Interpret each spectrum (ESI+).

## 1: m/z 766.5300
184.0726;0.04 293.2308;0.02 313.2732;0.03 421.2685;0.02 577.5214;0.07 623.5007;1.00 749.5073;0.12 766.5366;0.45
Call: Best ion formula, uncertain: C43H77NO8P+. Confidence 0.65. tR 5.5 min.
Annotated peaks: 766.5366 = C43H77NO8P+ (precursor); 749.5073 = C43H74O8P+ (NH3 lost)

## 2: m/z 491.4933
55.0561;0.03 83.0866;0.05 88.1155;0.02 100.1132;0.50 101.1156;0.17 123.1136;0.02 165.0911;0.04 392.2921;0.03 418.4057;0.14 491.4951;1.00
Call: C32H63N2O+; most likely C32H62N2O as [M+H]+. No structure assigned. Confidence 0.82. tR 5.5 min.
Possible structures for C32H62N2O [M+H]+ (probability): CCCCCCCCC=CCCCCCCCCCCCCC(=O)NC1CC(C)(C)NC(C)(C)C1 (in silico) (13%); not listed (87%)
Annotated peaks: 491.4951 = C32H63N2O+ (precursor); 418.4057 = C28H52NO+ (C4H11N lost); 100.1132 = C6H14N+; 83.0866 = C6H11+

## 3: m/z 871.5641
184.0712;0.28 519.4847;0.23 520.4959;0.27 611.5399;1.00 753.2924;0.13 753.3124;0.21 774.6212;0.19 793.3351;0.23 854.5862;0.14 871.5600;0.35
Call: Best ion formula, uncertain: C47H84O12P+. A better scan would help confirm this. tR 5.6 min.

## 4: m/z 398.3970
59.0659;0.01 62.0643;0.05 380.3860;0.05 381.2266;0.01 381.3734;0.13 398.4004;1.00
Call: Tentatively Tricosanoyl Ethanolamide, CCCCCCCCCCCCCCCCCCCCCCC(=O)NCCO or a related isomer (C25H51NO2, [M+H]+). Confidence 0.56. tR 5.6 min.
Possible structures for C25H51NO2 [M+H]+ (probability): Tricosanoyl Ethanolamide, CCCCCCCCCCCCCCCCCCCCCCC(=O)NCCO (56%); not listed (44%)
Annotated peaks: 398.4004 = C25H52NO2+ (precursor); 381.3734 = C25H49O2+ (NH3 lost); 380.3860 = C25H50NO+ (H2O lost)

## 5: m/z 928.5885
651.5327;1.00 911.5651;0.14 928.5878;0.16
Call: Tentatively the lipid PI 40:6 (C49H83O13P, [M+NH4]+). Confidence 0.58. tR 5.6 min.
Annotated peaks: 928.5878 = C49H87NO13P+ (precursor); 911.5651 = C49H84O13P+ (NH3 lost)

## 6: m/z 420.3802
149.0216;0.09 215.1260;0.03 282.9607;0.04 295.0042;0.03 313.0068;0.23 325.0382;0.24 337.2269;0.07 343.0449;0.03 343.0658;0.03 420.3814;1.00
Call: Composition C25H51NNaO2+; not identified further. Another ion of the same compound would help confirm this. tR 5.5 min.

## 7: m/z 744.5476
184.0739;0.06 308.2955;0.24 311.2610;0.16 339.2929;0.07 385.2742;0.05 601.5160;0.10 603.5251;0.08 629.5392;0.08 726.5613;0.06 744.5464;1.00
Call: Formula candidates: C41H79NO8P+ (score 0.63, explains 88%). Top candidate: [M+H]+ of C41H78NO8P. If C41H79NO8P+: main product ions: 601.5160 C39H69O4+, 308.2955 C20H38NO+, 184.0739 C5H15NO4P+. tR 5.4 min.

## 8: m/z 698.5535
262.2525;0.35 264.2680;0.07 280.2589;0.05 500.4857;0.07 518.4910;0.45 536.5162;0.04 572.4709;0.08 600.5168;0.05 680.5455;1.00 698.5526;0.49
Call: Tentatively the lipid HexCer 34:2;O2 (C40H75NO8, [M+H]+). Confidence 0.51. tR 5.6 min.
Annotated peaks: 698.5526 = C40H76NO8+ (precursor); 680.5455 = C40H74NO7+ (H2O lost); 600.5168 = C35H70NO6+ (C5H6O2 lost); 518.4910 = C34H64NO2+; 500.4857 = C34H62NO+; 264.2680 = C18H34N+; 262.2525 = C18H32N+

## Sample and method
Organism or sample type: Mus musculus
Enos background: +/+
Health: diabetic
Genotype: db/db
Material: sciatic nerve
Project: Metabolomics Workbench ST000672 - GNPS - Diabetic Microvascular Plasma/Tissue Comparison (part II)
